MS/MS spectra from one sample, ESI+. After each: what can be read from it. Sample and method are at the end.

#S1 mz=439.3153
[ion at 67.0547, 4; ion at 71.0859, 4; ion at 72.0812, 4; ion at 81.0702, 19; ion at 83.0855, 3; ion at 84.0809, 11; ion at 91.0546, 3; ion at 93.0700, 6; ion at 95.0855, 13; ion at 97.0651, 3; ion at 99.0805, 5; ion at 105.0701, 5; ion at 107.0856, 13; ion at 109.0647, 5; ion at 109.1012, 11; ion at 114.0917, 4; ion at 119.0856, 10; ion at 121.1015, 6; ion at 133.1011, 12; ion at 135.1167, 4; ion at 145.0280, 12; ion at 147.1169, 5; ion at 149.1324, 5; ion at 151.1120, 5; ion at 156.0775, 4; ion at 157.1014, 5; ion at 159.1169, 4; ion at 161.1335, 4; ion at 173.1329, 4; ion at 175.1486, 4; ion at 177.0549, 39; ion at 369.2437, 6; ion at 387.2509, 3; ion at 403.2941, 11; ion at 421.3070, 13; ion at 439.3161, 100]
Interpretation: Mass differences fit H2O to 421.3070, 2 H2O to 403.2941. Fragments with one fitting formula: 133.1011 C10H13+, 119.0856 C9H11+, 109.1012 C8H13+, 107.0856 C8H11+, 95.0855 C7H11+, 93.0700 C7H9+, 84.0809 C5H10N+, 81.0702 C6H9+. Often a marker: 84.0809 (lysine or pipecolate immonium); isomers are possible. No formula scored well. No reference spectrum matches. Eluted at 213 s.

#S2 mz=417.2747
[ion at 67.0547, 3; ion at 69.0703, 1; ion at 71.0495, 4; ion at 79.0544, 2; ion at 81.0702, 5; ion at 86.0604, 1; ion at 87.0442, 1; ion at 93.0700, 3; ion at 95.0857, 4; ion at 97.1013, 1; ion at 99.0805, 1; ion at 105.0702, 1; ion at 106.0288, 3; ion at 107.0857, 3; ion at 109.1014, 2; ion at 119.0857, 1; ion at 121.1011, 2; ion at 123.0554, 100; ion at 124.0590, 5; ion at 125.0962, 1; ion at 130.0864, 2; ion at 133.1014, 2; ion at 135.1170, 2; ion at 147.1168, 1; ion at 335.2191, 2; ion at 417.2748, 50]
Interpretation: Fragments with one fitting formula: 81.0702 C6H9+. Ranked ion formulas (unconfirmed): C24H37N2O4+ 0.35. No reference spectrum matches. Eluted at 218 s.

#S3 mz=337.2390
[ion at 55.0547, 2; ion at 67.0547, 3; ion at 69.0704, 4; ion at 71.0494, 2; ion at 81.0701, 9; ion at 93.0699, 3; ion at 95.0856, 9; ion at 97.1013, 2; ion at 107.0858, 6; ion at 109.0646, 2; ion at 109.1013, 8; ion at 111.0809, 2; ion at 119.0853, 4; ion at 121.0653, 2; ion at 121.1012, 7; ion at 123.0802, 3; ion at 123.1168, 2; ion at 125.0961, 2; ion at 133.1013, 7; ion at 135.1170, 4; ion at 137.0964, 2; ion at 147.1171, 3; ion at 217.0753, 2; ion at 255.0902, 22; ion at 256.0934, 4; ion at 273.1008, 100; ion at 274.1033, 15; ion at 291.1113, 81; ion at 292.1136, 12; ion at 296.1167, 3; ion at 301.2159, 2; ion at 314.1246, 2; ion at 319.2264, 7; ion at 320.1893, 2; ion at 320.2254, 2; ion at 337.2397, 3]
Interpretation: Composition C20H33O4+; not identified further. This scan alone may not settle the call. Much of the strong signal is not assigned to this ion. Eluted at 214 s.

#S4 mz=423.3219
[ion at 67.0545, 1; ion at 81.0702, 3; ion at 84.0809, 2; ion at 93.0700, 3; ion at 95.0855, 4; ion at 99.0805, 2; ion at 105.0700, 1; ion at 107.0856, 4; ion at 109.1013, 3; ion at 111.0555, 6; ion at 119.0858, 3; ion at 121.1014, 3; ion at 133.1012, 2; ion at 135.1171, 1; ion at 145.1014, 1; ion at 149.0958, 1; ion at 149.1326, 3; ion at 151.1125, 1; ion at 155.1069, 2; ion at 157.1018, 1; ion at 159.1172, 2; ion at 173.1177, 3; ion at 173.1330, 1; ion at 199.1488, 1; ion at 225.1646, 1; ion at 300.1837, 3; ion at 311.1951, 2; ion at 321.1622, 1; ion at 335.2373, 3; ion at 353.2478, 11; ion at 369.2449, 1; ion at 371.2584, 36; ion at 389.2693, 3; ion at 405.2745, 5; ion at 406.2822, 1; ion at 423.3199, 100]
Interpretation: Ion formula probably C24H43N2O4+. Another ion of the same compound would help confirm this. Eluted at 217 s.

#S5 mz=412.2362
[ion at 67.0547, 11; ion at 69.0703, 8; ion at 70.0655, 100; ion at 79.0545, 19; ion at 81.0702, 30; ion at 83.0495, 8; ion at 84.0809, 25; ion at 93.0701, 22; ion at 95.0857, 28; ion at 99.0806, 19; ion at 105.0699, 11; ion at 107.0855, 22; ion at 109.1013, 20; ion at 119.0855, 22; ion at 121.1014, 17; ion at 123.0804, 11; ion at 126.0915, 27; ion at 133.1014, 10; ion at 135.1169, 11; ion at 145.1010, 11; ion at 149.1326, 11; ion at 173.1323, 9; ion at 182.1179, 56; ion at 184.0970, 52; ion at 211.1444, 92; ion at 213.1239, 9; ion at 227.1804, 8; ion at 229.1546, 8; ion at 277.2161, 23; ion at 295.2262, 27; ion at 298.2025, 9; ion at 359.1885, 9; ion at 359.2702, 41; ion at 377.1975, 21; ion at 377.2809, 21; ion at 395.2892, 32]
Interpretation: Fragments with one fitting formula: 119.0855 C9H11+, 109.1013 C8H13+, 107.0855 C8H11+, 95.0857 C7H11+, 93.0701 C7H9+, 84.0809 C5H10N+, 81.0702 C6H9+, 70.0655 C4H8N+. Often a marker: 84.0809 (lysine or pipecolate immonium), 70.0655 (proline immonium); isomers are possible. No formula scored well. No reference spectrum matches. Eluted at 219 s.

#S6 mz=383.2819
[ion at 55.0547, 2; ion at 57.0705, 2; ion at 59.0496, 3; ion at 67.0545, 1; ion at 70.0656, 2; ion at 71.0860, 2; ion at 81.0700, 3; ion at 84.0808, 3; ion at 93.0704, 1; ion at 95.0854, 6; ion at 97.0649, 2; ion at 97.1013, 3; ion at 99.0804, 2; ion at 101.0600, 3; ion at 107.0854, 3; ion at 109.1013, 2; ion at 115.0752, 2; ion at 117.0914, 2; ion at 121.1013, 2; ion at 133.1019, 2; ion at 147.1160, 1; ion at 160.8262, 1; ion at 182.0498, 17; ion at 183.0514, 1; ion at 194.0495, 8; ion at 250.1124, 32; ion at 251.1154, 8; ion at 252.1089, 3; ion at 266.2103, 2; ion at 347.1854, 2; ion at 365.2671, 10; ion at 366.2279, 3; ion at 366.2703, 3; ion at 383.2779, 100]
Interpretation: Ion formula probably C22H39O5+. This scan alone may not settle the call. Eluted at 219 s.

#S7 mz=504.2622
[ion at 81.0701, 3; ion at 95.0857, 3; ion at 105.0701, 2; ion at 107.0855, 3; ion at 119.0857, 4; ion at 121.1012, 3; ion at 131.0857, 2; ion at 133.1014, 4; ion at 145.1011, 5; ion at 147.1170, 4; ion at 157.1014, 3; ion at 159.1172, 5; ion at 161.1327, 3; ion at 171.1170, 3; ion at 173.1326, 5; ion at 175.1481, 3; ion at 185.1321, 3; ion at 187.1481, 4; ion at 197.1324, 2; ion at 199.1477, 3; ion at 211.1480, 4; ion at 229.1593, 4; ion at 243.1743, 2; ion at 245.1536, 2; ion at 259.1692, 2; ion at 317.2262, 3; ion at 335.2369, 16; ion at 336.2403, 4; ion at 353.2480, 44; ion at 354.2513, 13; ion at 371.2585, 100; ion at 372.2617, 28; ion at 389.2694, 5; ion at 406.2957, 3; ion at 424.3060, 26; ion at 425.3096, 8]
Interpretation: Mass differences fit SO3 to 424.3060. Fragments: 424.3060 C24H42NO5+, 187.1481 C14H19+, 173.1326 C13H17+, 159.1172 C12H15+, 145.1011 C11H13+. Ion formula probably C24H42NO8S+. Eluted at 218 s.

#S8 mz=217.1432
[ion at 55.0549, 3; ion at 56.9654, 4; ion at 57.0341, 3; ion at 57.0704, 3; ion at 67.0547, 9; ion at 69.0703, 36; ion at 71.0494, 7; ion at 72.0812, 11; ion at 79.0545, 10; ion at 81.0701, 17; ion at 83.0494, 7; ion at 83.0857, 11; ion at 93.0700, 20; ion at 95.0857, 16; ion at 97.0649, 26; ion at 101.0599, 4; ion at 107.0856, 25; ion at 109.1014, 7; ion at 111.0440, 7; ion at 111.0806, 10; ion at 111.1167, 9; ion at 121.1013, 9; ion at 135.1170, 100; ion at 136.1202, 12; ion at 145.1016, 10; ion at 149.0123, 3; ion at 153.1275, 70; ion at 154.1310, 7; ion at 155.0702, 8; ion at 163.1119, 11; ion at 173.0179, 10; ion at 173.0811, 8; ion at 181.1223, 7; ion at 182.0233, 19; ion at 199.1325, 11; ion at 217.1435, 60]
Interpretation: Mass differences fit H2O to 199.1325, 3 H2O to 163.1119, CH2O2 + H2O to 153.1275. Main product ions: 153.1275 C10H17O+, 135.1170 C10H15+, 97.0649 C6H9O+, 69.0703 C5H9+. Tentatively Undecanedioic acid, O=C(O)CCCCCCCCCC(=O)O (C11H20O4, [M+H]+). Eluted at 215 s.
Candidates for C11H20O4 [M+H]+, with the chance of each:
- Undecanedioic acid, O=C(O)CCCCCCCCCC(=O)O 0.65
- not listed 0.35

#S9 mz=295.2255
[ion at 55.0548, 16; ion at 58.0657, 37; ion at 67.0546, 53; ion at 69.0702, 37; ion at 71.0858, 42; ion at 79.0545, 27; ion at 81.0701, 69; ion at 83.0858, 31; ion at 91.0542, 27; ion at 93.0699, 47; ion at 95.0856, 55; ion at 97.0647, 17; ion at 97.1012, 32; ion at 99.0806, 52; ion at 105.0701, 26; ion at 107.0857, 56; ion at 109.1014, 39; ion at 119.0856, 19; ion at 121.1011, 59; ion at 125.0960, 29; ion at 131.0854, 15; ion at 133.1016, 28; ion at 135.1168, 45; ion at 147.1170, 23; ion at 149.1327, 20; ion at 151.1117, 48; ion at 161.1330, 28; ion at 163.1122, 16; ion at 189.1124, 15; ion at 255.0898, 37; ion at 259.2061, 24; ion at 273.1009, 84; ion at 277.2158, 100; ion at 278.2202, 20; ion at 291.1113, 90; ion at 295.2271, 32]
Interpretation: Mass differences fit H2O to 277.2158. Peaks explained: 277.2158 C18H29O2+, 107.0857 C8H11+, 95.0856 C7H11+, 81.0701 C6H9+. Ion formula probably C18H31O3+. Eluted at 215 s.

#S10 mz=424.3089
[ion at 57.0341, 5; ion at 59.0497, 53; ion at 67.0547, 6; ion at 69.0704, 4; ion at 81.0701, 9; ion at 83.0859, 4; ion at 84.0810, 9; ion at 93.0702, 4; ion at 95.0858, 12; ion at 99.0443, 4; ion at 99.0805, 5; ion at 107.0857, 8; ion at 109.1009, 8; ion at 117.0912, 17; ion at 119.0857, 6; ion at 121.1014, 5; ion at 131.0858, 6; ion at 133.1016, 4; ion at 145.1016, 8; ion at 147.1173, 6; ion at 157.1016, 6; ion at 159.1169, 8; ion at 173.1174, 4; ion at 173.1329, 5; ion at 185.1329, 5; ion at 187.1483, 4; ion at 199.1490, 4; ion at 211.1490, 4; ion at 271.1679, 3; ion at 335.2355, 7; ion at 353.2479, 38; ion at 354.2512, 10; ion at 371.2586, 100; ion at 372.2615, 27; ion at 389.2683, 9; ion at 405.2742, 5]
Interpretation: Ion C24H42NO5+, likely [M+NH4]+ of C24H38O5; structure open. This scan alone may not settle the call. Eluted at 219 s.
Candidates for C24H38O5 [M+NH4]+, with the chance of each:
- 3-alpha-7-beta-12-keto, CC(CCC(=O)O)C1CCC2C3C(O)CC4CC(O)CCC4(C)C3CC(=O)C12C 0.21
- 7-Ketodeoxycholic acid, CC(CCC(=O)O)C1CCC2C3C(=O)CC4CC(O)CCC4(C)C3CC(O)C12C 0.11
- CC(CCC(=O)O)C1CCC2C(CC=O)C(C3(C)CCC(O)CC3=O)CCC12C 0.06
- 3beta,7alpha,12alpha-Trihydroxychol-5-en-24-oic Acid, CC(CCC(=O)O)C1CCC2C3C(O)C=C4CC(O)CCC4(C)C3CC(O)C12C 0.05
- 3-Dehydrocholic acid, CC(CCC(=O)O)C1CCC2C3C(O)CC4CC(=O)CCC4(C)C3CC(O)C12C 0.03
- not listed 0.54

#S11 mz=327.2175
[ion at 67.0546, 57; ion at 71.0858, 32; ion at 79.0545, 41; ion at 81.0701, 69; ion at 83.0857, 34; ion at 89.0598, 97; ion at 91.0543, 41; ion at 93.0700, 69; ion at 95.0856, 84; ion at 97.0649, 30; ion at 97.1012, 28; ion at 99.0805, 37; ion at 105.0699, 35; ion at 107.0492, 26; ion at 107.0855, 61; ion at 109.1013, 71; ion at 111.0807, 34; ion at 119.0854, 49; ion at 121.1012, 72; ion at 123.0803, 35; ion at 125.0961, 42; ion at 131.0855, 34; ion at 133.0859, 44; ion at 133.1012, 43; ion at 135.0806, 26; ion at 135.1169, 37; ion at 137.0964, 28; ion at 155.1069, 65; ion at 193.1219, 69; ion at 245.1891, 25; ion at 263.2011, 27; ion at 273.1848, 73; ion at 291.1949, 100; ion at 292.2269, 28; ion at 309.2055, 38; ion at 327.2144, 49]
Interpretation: Mass differences fit 3 H2O to 273.1848, CH2O2 + H2O to 263.2011. Fragments with one fitting formula: 119.0854 C9H11+, 109.1013 C8H13+, 107.0855 C8H11+, 95.0856 C7H11+, 93.0700 C7H9+, 89.0598 C4H9O2+, 81.0701 C6H9+, 67.0546 C5H7+. Often a marker: 89.0598 (polyethylene glycol unit); isomers are possible. No formula scored well. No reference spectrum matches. Eluted at 214 s.

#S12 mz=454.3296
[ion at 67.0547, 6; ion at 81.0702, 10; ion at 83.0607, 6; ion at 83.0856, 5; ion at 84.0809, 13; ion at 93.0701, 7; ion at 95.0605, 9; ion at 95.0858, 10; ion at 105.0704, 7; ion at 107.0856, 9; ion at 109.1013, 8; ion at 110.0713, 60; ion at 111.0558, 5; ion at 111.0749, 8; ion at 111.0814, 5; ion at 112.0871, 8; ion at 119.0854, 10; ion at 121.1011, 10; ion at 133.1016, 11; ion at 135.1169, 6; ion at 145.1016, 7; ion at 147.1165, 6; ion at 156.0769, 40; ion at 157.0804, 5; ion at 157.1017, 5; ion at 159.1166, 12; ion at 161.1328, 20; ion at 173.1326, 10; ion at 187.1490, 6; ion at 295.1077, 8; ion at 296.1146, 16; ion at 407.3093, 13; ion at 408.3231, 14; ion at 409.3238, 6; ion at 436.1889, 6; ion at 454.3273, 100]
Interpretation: Mass differences fit CH2O2 to 408.3231. Ranked ion formulas (unconfirmed): C24H44N3O5+ 0.52. The first would be C24H43N3O5 as [M+H]+. If C24H44N3O5+: fragment formulas: 161.1328 C12H17+, 156.0769 C6H10N3O2+, 110.0713 C5H8N3+. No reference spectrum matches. Eluted at 216 s.

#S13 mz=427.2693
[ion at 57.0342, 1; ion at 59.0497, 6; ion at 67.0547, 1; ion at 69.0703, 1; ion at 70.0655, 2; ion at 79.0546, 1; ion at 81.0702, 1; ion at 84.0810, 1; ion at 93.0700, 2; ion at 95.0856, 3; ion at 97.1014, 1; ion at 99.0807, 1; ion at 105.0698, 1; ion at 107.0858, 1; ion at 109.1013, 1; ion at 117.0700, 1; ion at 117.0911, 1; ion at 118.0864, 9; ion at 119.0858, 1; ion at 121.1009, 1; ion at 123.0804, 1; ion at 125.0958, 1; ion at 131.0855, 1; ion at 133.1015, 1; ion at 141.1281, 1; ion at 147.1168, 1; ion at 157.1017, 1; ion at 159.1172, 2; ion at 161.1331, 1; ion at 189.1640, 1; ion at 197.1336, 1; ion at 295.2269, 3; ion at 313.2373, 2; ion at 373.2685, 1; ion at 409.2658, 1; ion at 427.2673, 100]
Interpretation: Mass differences fit C5H8O4 to 295.2269. Fragments with one fitting formula: 159.1172 C12H15+, 118.0864 C5H12NO2+, 95.0856 C7H11+, 93.0700 C7H9+, 84.0810 C5H10N+, 81.0702 C6H9+, 70.0655 C4H8N+, 59.0497 C3H7O+. Often a marker: 70.0655 (proline immonium); isomers are possible. No formula scored well. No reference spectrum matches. Eluted at 219 s.

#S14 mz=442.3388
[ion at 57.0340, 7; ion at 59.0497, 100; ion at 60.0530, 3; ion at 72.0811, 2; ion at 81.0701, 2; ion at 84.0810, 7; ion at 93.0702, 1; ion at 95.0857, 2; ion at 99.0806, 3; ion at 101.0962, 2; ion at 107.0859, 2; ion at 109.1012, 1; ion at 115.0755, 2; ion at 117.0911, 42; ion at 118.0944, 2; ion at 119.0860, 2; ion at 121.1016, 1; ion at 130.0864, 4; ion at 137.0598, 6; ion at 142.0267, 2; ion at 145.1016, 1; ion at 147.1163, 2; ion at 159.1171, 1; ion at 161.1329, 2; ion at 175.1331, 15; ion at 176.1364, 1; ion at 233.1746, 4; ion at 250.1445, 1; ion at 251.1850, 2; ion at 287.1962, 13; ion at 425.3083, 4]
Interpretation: Likely PPG (7), CC(O)COC(C)COC(C)COC(C)COC(C)COC(C)COC(C)CO (C21H44O8, [M+NH4]+). Eluted at 218 s.
Candidates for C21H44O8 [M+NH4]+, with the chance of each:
- PPG (7), CC(O)COC(C)COC(C)COC(C)COC(C)COC(C)COC(C)CO 0.84
- CC(O)COCC(C)OCC(C)OCC(C)OCC(C)OCC(C)OCC(C)O 0.03
- not listed 0.13

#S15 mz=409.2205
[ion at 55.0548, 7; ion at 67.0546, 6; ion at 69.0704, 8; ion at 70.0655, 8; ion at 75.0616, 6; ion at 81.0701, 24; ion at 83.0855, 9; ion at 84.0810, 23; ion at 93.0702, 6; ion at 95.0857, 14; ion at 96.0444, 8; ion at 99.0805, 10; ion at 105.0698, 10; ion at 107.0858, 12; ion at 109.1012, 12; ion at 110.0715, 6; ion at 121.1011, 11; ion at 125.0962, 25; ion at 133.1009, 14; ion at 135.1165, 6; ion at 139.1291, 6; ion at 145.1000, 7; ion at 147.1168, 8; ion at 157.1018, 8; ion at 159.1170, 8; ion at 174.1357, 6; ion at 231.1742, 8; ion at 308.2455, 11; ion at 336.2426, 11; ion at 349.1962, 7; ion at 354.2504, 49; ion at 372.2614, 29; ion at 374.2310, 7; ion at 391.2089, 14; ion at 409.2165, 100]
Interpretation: Mass differences fit H2O to 391.2089. Fragments with one fitting formula: 133.1009 C10H13+, 109.1012 C8H13+, 107.0858 C8H11+, 105.0698 C8H9+, 95.0857 C7H11+, 84.0810 C5H10N+, 83.0855 C6H11+, 81.0701 C6H9+. Often a marker: 84.0810 (lysine or pipecolate immonium); isomers are possible. No formula scored well. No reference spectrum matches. Eluted at 213 s.

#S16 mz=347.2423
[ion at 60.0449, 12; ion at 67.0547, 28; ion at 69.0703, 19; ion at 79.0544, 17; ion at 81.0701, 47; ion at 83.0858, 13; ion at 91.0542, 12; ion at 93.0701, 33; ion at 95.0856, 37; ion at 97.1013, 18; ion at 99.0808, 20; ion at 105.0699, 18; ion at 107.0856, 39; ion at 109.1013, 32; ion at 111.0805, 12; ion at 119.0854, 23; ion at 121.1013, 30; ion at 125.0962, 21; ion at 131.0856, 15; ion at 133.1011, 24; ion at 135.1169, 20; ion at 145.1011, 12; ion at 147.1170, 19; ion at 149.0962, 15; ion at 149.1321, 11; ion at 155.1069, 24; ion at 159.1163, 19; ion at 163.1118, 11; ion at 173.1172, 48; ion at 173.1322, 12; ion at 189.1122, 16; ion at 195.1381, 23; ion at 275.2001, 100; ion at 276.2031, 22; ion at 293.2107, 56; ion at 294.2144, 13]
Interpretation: Mass differences fit 3 H2O to 293.2107. Peaks explained: 293.2107 C18H29O3+, 275.2001 C18H27O2+, 173.1172 C9H17O3+, 81.0701 C6H9+. Ion C18H35O6+, likely [M+H]+ of C18H34O6; structure open. Likely class: Fatty Acyls. Eluted at 217 s.
Candidates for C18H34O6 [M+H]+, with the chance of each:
- Phloionic acid, O=C(O)CCCCCCCC(O)C(O)CCCCCCCC(=O)O 0.30
- not listed 0.70

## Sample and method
Organism or sample type: Mus musculus
Mass spectrometer: Q Exactive
Study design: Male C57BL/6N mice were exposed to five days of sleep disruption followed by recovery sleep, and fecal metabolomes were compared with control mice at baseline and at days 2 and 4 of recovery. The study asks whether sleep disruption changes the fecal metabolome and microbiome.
Method: C18 UHPLC, Q Exactive, positive mode
Strain: C57BL/6N
Material: feces
Dataset: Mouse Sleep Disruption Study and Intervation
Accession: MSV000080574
